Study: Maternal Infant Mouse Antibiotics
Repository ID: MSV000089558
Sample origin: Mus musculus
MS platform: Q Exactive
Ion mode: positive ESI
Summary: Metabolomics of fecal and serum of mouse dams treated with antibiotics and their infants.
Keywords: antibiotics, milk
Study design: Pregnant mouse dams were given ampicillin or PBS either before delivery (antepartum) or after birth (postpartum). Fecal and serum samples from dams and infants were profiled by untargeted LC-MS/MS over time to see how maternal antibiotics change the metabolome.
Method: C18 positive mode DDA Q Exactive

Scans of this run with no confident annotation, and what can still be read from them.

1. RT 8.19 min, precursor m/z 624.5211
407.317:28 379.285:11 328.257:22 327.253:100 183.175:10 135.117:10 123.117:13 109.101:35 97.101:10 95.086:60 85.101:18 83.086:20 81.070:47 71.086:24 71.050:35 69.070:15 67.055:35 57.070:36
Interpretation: Tentative composition C37H70NO6+.
Peaks:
- 57.070: C4H9+
- 67.055: C5H7+
- 69.070: C5H9+
- 71.050: C4H7O+
- 71.086: C5H11+
- 81.070: C6H9+
- 83.086: C6H11+
- 85.101: C6H13+
- 95.086: C7H11+
- 97.101: C7H13+
- 109.101: C8H13+
- 123.117: C9H15+
- 135.117: C10H15+
- 183.175: C12H23O+
- 327.253: C19H35O4+
- 379.285: C23H39O4+
- 407.317: C25H43O4+

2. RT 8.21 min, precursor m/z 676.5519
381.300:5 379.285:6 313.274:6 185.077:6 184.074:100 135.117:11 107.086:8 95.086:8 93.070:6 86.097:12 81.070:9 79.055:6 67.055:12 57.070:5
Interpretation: By mass alone: 135.117 C10H15+, 107.086 C8H11+, 95.086 C7H11+, 93.070 C7H9+, 86.097 C5H12N+, 81.070 C6H9+, 79.055 C6H7+, 67.055 C5H7+.

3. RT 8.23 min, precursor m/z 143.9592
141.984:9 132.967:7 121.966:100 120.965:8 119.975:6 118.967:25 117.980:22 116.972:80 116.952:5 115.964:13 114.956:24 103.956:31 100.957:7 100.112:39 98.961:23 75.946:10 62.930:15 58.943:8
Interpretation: Likely inorganic or metal-containing ion. Confidence 0.80.
